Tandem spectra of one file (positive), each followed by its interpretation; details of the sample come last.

{"spectrum": 1, "prec_mz": 568.3843, "data": [[101.060, 1000, "C5H9O2+"], [455.315, 857, "C29H43O4+"], [337.253, 431], [456.319, 288], [119.086, 279, "C9H11+"], [227.200, 188, "C14H27O2+"], [319.242, 188], [338.256, 108], [89.061, 96], [71.087, 83, "C5H11+"], [371.089, 79], [397.271, 73], [85.102, 57, "C6H13+"], [320.246, 55], [86.061, 54], [283.282, 54], [209.134, 52, "C16H17+"], [311.314, 52]]}
ID: Best ion formula, uncertain: C31H54NO8+. Observed at 892 s.

{"spectrum": 2, "prec_mz": 637.4886, "data": [[115.076, 1000, "C6H11O2+"], [73.066, 977, "C4H9O+"], [55.055, 183], [89.061, 174], [100.113, 172], [282.278, 119], [87.045, 118, "C4H7O2+"], [133.087, 113], [105.071, 108, "C8H9+"], [73.030, 83, "C3H5O2+"], [299.305, 75], [59.050, 68, "C3H7O+"], [116.079, 60], [71.086, 57, "C5H11+"], [281.295, 38], [101.060, 37]]}
ID: Best ion formula, uncertain: C34H69O10+. Observed at 893 s.

{"spectrum": 3, "prec_mz": 573.3395, "data": [[513.319, 1000, "C29H46NaO6+ (C2H4O2 lost)"], [573.339, 850, "C31H50NaO8+ precursor"], [105.071, 566, "C8H9+"], [514.322, 332], [459.326, 276], [460.329, 147], [571.398, 124], [111.067, 114], [89.061, 105], [86.061, 100], [100.113, 98], [109.102, 92, "C8H13+"], [293.211, 85], [337.251, 83, "C22H34NaO+"], [227.200, 72, "C14H27O2+"], [133.087, 71], [173.117, 62, "C9H17O3+"], [228.205, 51]]}
ID: Best ion formula, uncertain: C31H50NaO8+. Observed at 893 s.
Possible structures for C31H50O8 [M+Na]+ (probability): CC(=O)OC1CC2(C)C(CC(O)C3C4(C)CCC(O)C(C)C4CCC32C)C1=C(CCC(O)C(C)(C)O)C(=O)O 0.14; other 0.86

{"spectrum": 4, "prec_mz": 586.4515, "data": [[89.061, 1000, "C4H9O2+"], [133.086, 448, "C6H13O3+"], [121.065, 427, "C8H9O+"], [59.050, 286, "C3H7O+"], [85.102, 228, "C6H13+"], [119.086, 216, "C9H11+"], [71.087, 214, "C5H11+"], [57.071, 186], [475.321, 160], [87.045, 113, "C4H7O2+"], [117.091, 107, "C6H13O2+"], [490.171, 91], [73.066, 90, "C4H9O+"], [120.089, 84], [450.140, 79], [177.113, 73, "C8H17O4+"], [395.074, 71], [105.071, 68, "C8H9+"]]}
ID: [M+NH4]+ of C29H60O10; a weak lead is CCCCCCCCCCCOCCOCCOCCOCCOCCOCCOCCOCCOCCO or something close to it. Class: Organooxygen compounds. Observed at 893 s.
Possible structures for C29H60O10 [M+NH4]+ (probability): CCCCCCCCCCCOCCOCCOCCOCCOCCOCCOCCOCCOCCO 0.26; other 0.74

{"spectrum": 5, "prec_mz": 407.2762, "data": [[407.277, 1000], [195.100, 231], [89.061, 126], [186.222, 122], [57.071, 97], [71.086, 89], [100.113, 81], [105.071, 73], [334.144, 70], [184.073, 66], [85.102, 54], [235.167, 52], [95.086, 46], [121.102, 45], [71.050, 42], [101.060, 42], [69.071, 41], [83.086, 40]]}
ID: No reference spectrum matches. No formula scored well. By mass alone: 121.102 C9H13+, 105.071 C8H9+, 101.060 C5H9O2+, 100.113 C6H14N+, 95.086 C7H11+, 89.061 C4H9O2+, 85.102 C6H13+, 83.086 C6H11+, 71.086 C5H11+, 71.050 C4H7O+, 69.071 C5H9+. Often a marker: 89.061 (polyethylene glycol unit); isomers are possible. Observed at 893 s.

{"spectrum": 6, "prec_mz": 537.5347, "data": [[282.279, 1000, "C18H36NO+"], [281.295, 232, "C18H37N2+"], [299.306, 230, "C18H39N2O+"], [283.283, 200], [355.263, 91], [71.087, 85, "C5H11+"], [85.102, 63, "C6H13+"], [57.071, 50, "C4H9+"], [300.309, 48], [89.061, 46], [59.050, 41, "C3H7O+"]]}
ID: [M+H]+ of C34H68N2O2; a weak lead is N-[2-(hexadecanoylamino)ethyl]hexadecanamide, CCCCCCCCCCCCCCCC(=O)NCCNC(=O)CCCCCCCCCCCCCCC or something close to it. Class: Fatty Acyls. Observed at 895 s.
Possible structures for C34H68N2O2 [M+H]+ (probability): N-[2-(hexadecanoylamino)ethyl]hexadecanamide, CCCCCCCCCCCCCCCC(=O)NCCNC(=O)CCCCCCCCCCCCCCC 0.65; other 0.35

{"spectrum": 7, "prec_mz": 810.5569, "data": [[89.061, 1000, "C4H9O2+"], [86.061, 830], [133.086, 487, "C6H13O3+"], [71.087, 405, "C5H11+"], [87.045, 273, "C4H7O2+"], [247.206, 233, "C17H27O+"], [85.102, 231, "C6H13+"], [291.232, 208, "C19H31O2+"], [184.074, 173, "C9H12O4+•"], [264.269, 161, "C18H34N+"], [57.071, 159, "C4H9+"], [121.065, 128, "C8H9O+"], [149.096, 98, "C10H13O+"], [135.081, 91, "C9H11O+"], [147.080, 84, "C10H11O+"], [95.086, 77, "C7H11+"], [81.071, 69, "C6H9+"], [177.112, 68, "C8H17O4+"]]}
ID: Best ion formula, uncertain: C41H80NO14+. This scan alone may not settle the call. Observed at 895 s.

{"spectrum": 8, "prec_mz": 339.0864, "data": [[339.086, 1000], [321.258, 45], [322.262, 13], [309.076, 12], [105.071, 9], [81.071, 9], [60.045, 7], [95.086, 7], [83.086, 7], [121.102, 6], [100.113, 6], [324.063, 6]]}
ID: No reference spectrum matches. No formula scored well. Losses from the precursor: CH2O to 309.076. By mass alone: 121.102 C9H13+, 105.071 C8H9+, 100.113 C6H14N+, 95.086 C7H11+, 83.086 C6H11+, 81.071 C6H9+, 60.045 C2H6NO+. Observed at 895 s.

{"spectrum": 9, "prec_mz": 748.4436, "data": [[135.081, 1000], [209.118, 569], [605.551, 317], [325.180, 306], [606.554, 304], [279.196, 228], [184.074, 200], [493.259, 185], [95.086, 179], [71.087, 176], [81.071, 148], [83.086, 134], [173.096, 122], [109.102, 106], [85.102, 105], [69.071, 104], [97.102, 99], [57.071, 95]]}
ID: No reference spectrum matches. No formula scored well. By mass alone: 135.081 C9H11O+, 109.102 C8H13+, 97.102 C7H13+, 95.086 C7H11+, 85.102 C6H13+, 83.086 C6H11+, 81.071 C6H9+. Observed at 896 s.

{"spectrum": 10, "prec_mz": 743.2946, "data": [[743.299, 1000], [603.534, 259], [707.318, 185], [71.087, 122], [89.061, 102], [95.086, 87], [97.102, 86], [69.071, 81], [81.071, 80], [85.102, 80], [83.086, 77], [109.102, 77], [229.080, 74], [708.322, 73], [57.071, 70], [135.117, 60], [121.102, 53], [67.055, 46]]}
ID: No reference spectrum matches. No formula scored well. Losses from the precursor: HCl to 707.318. By mass alone: 135.117 C10H15+, 121.102 C9H13+, 109.102 C8H13+, 97.102 C7H13+, 95.086 C7H11+, 89.061 C4H9O2+, 85.102 C6H13+, 83.086 C6H11+, 81.071 C6H9+, 71.087 C5H11+, 69.071 C5H9+. Often a marker: 89.061 (polyethylene glycol unit); isomers are possible. Observed at 896 s.

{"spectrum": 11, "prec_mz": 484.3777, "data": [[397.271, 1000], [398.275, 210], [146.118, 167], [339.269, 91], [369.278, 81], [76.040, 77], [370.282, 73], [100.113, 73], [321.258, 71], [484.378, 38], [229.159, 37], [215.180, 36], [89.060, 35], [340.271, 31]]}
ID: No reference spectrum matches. No formula scored well. By mass alone: 146.118 C7H16NO2+, 100.113 C6H14N+, 76.040 C2H6NO2+. Observed at 896 s.

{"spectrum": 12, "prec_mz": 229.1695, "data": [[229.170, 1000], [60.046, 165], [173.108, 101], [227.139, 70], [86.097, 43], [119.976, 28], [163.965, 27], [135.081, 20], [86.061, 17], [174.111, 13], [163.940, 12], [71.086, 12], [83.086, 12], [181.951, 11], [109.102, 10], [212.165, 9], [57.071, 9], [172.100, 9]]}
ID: Best ion formula, uncertain: C15H21N2+. Observed at 896 s.

{"spectrum": 13, "prec_mz": 782.6042, "data": [[71.087, 1000, "C5H11+"], [85.102, 752, "C6H13+"], [57.071, 723, "C4H9+"], [57.035, 338, "C3H5O+"], [99.118, 112, "C7H15+"], [641.586, 82, "C43H77O3+"], [358.311, 71, "C24H40NO+"], [81.071, 71, "C6H9+"], [95.086, 64, "C7H11+"], [67.055, 60, "C5H7+"], [72.090, 53], [69.071, 51, "C5H9+"], [389.305, 49, "C25H41O3+"], [86.105, 49], [83.086, 46, "C6H11+"], [113.133, 46, "C8H17+"], [121.102, 43, "C9H13+"], [93.071, 42, "C7H9+"]]}
ID: Best ion formula, uncertain: C45H85NO7P+. Class: Glycerophospholipids. Observed at 897 s.

{"spectrum": 14, "prec_mz": 692.4578, "data": [[103.040, 1000, "C4H7O3+"], [87.045, 526, "C4H7O2+"], [71.087, 444, "C5H11+"], [89.061, 414, "C4H9O2+"], [247.206, 311, "C17H27O+"], [133.086, 231, "C6H13O3+"], [291.233, 218, "C19H31O2+"], [85.102, 194, "C6H13+"], [57.071, 175], [100.113, 172], [59.050, 150], [147.066, 129, "C6H11O4+"], [131.071, 125, "C6H11O3+"], [121.065, 101, "C8H9O+"], [73.029, 99, "C3H5O2+"], [165.092, 94, "C10H13O2+"], [147.081, 49, "C10H11O+"], [83.086, 48, "C6H11+"]]}
ID: [M+NH4]+ of C35H62O12; a weak lead is CCCCCCCCCc1ccc(OCCOCCOCCOCCOCCOCCOCCOCCOCCOCC(=O)O)cc1 or something close to it. Observed at 897 s.
Possible structures for C35H62O12 [M+NH4]+ (probability): CCCCCCCCCc1ccc(OCCOCCOCCOCCOCCOCCOCCOCCOCCOCC(=O)O)cc1 0.42; CCC(C)CCC(CC)c1ccc(OCCOCCOCCOCCOCCOCCOCCOCCOCCOCC(=O)O)cc1 0.06; other 0.52

{"spectrum": 15, "prec_mz": 424.3261, "data": [[87.045, 1000, "C4H7O2+"], [153.091, 206, "C9H13O2+"], [71.087, 140, "C5H11+"], [89.061, 97, "C4H9O2+"], [109.065, 89, "C7H9O+"], [111.081, 78, "C7H11O+"], [85.102, 48, "C6H13+"], [57.071, 43], [88.048, 40], [69.071, 39], [100.113, 34]]}
ID: Best ion formula, uncertain: C21H46NO7+. Observed at 898 s.

{"spectrum": 16, "prec_mz": 678.4778, "data": [[89.061, 1000, "C4H9O2+"], [133.086, 606, "C6H13O3+"], [71.087, 320, "C5H11+"], [291.232, 291, "C19H31O2+"], [247.206, 281, "C17H27O+"], [85.102, 218, "C6H13+"], [87.045, 194, "C4H7O2+"], [165.091, 129, "C10H13O2+"], [121.065, 128, "C8H9O+"], [57.071, 104], [177.113, 98, "C8H17O4+"], [147.081, 94, "C10H11O+"], [292.236, 71], [248.209, 56], [131.071, 45, "C6H11O3+"], [90.064, 41], [149.096, 38], [209.117, 36]]}
ID: [M+NH4]+ of C35H64O11; a weak lead is CC(C)CCCCCCc1ccc(OCCOCCOCCOCCOCCOCCOCCOCCOCCOCCO)cc1 or something close to it. Class: Phenol ethers. Observed at 898 s.
Possible structures for C35H64O11 [M+NH4]+ (probability): CCCCCCCCCc1ccc(OCCOCCOCCOCCOCCOCCOCCOCCOCCOCCO)cc1 0.29; CCCCCCC(C)(C)c1ccc(OCCOCCOCCOCCOCCOCCOCCOCCOCCOCCO)cc1 0.14; CC(C)C(C)CC(C)(C)c1ccc(OCCOCCOCCOCCOCCOCCOCCOCCOCCOCCO)cc1 0.06; CC(C)CCCCCCc1ccc(OCCOCCOCCOCCOCCOCCOCCOCCOCCOCCO)cc1 0.03; other 0.48

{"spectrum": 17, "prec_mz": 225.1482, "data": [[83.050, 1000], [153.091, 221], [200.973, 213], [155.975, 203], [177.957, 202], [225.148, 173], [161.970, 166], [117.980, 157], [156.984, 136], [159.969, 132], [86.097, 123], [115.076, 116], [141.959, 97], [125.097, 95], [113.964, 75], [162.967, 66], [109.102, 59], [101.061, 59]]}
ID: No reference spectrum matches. No formula scored well. By mass alone: 125.097 C8H13O+, 115.076 C6H11O2+, 109.102 C8H13+, 101.061 C5H9O2+, 86.097 C5H12N+, 83.050 C5H7O+. Observed at 899 s.

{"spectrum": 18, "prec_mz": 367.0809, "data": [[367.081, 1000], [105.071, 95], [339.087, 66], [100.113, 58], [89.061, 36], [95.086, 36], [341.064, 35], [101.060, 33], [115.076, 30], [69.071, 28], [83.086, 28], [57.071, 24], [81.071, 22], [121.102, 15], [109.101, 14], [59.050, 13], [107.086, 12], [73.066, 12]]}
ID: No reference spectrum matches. No formula scored well. Losses from the precursor: CO to 339.087. By mass alone: 121.102 C9H13+, 115.076 C6H11O2+, 109.101 C8H13+, 107.086 C8H11+, 105.071 C8H9+, 101.060 C5H9O2+, 100.113 C6H14N+, 95.086 C7H11+, 89.061 C4H9O2+, 83.086 C6H11+, 81.071 C6H9+, 73.066 C4H9O+, 69.071 C5H9+. Often a marker: 89.061 (polyethylene glycol unit); isomers are possible. Observed at 900 s.

{"spectrum": 19, "prec_mz": 542.4265, "data": [[89.061, 1000, "C4H9O2+"], [133.086, 460, "C6H13O3+"], [71.087, 225, "C5H11+"], [85.102, 216, "C6H13+"], [57.071, 171, "C4H9+"], [177.112, 100, "C8H17O4+"], [73.066, 80, "C4H9O+"], [500.342, 55], [117.092, 53, "C6H13O2+"], [87.045, 52, "C4H7O2+"], [90.064, 47], [99.118, 45, "C7H15+"], [100.113, 37], [499.341, 36], [105.070, 35]]}
ID: [M+NH4]+ of C27H56O9; a weak lead is CCCCCCCCCCCOCCOCCOCCOCCOCCOCCOCCOCCO or something close to it. Class: Organooxygen compounds. Observed at 902 s.
Possible structures for C27H56O9 [M+NH4]+ (probability): CCCCCCCCCCCOCCOCCOCCOCCOCCOCCOCCOCCO 0.59; other 0.41

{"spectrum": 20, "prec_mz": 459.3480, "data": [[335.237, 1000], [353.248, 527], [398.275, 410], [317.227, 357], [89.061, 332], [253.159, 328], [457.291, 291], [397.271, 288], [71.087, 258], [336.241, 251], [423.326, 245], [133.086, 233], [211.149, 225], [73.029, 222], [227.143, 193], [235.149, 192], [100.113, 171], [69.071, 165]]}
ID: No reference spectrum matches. No formula scored well. By mass alone: 133.086 C6H13O3+, 100.113 C6H14N+, 89.061 C4H9O2+, 73.029 C3H5O2+. Often a marker: 133.086 (polyethylene glycol unit), 89.061 (polyethylene glycol unit); isomers are possible. Observed at 902 s.

{"spectrum": 21, "prec_mz": 480.3323, "data": [[357.279, 1000, "C24H37O2+"], [358.282, 265], [369.278, 116, "C25H37O2+"], [247.169, 64, "C16H23O2+"], [221.154, 59, "C14H21O2+"], [339.269, 57, "C24H35O+"], [95.086, 56, "C7H11+"], [89.061, 55], [215.180, 54, "C16H23+"], [321.258, 47, "C24H33+"], [135.117, 47, "C10H15+"], [149.133, 47, "C11H17+"], [109.102, 46, "C8H13+"], [275.201, 46, "C18H27O2+"], [161.133, 41, "C12H17+"], [119.086, 41, "C9H11+"], [195.138, 40], [261.185, 39]]}
ID: Best ion formula, uncertain: C27H46NO6+. Class: Steroids and steroid derivatives. Observed at 902 s.

{"spectrum": 22, "prec_mz": 432.2807, "data": [[89.061, 1000, "C4H9O2+"], [133.086, 598, "C6H13O3+"], [273.222, 378], [141.016, 352], [255.211, 205], [100.113, 150], [415.318, 119], [391.040, 117], [177.112, 104, "C8H17O4+"], [98.985, 84], [311.295, 83], [105.070, 83, "C8H9+"], [74.097, 76], [95.086, 76, "C7H11+"], [87.045, 76, "C4H7O2+"], [71.087, 68, "C5H11+"], [121.065, 68, "C8H9O+"], [90.064, 66]]}
ID: [M+NH4]+ of C18H38O10; a weak lead is Nonaethylene glycol, OCCOCCOCCOCCOCCOCCOCCOCCOCCO or something close to it. This scan alone may not settle the call. Observed at 902 s.
Possible structures for C18H38O10 [M+NH4]+ (probability): Nonaethylene glycol, OCCOCCOCCOCCOCCOCCOCCOCCOCCO 0.30; other 0.70

{"spectrum": 23, "prec_mz": 499.3396, "data": [[499.340, 1000, "C29H48NaO5+ precursor"], [87.045, 286, "C4H7O2+"], [89.061, 177], [267.186, 162], [105.070, 107, "C8H9+"], [100.113, 105], [133.086, 103], [410.293, 99], [141.114, 89], [411.300, 60], [59.050, 57, "C3H7O+"], [85.102, 57, "C6H13+"], [71.087, 53, "C5H11+"], [483.321, 52], [439.320, 47, "C27H44NaO3+ (C2H4O2 lost)"], [57.071, 38, "C4H9+"], [357.281, 35, "C24H37O2+"], [121.065, 19, "C8H9O+"]]}
ID: C29H48NaO5+; most likely C29H48O5 as [M+Na]+. No structure assigned. Class: Steroids and steroid derivatives. This ion alone may not settle the call. Observed at 902 s.

{"spectrum": 24, "prec_mz": 275.1753, "data": [[275.175, 1000, "C16H23N2O2+ precursor"], [105.071, 222, "C8H9+"], [235.170, 49, "C15H23O2+ (CN2 lost)"], [163.148, 46, "C12H19+"], [97.066, 41, "C6H9O+"], [106.074, 31], [157.050, 30], [149.133, 29, "C11H17+"], [95.086, 26, "C7H11+"], [273.258, 24], [109.102, 23, "C8H13+"], [81.071, 23, "C6H9+"], [121.101, 21, "C9H13+"], [73.066, 18, "C4H9O+"], [101.024, 18], [135.117, 16, "C10H15+"], [101.060, 16, "C5H9O2+"], [69.071, 16, "C5H9+"]]}
ID: Best ion formula, uncertain: C16H23N2O2+. Observed at 903 s.

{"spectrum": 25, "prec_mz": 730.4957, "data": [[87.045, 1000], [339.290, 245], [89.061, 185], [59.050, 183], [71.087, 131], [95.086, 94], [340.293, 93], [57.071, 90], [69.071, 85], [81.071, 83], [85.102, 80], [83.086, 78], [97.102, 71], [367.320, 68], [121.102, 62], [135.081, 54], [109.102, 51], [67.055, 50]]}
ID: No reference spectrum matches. Formula candidates: C35H72NO14+ (score 0.11, explains 72%). By mass alone: 135.081 C9H11O+, 121.102 C9H13+, 109.102 C8H13+, 97.102 C7H13+, 95.086 C7H11+, 89.061 C4H9O2+, 87.045 C4H7O2+, 85.102 C6H13+, 83.086 C6H11+, 81.071 C6H9+, 67.055 C5H7+. Often a marker: 89.061 (polyethylene glycol unit); isomers are possible. Observed at 903 s.

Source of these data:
Sample origin: Fusarium fujikuroi
MS platform: Q Exactive
Treatment: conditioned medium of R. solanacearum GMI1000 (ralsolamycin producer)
Medium: low-nitrogen ICI medium (6 mM NH4NO3)
Material: culture extract
Project: Fusarium
Tags: Co-Culture 10% ICI 100% ICI
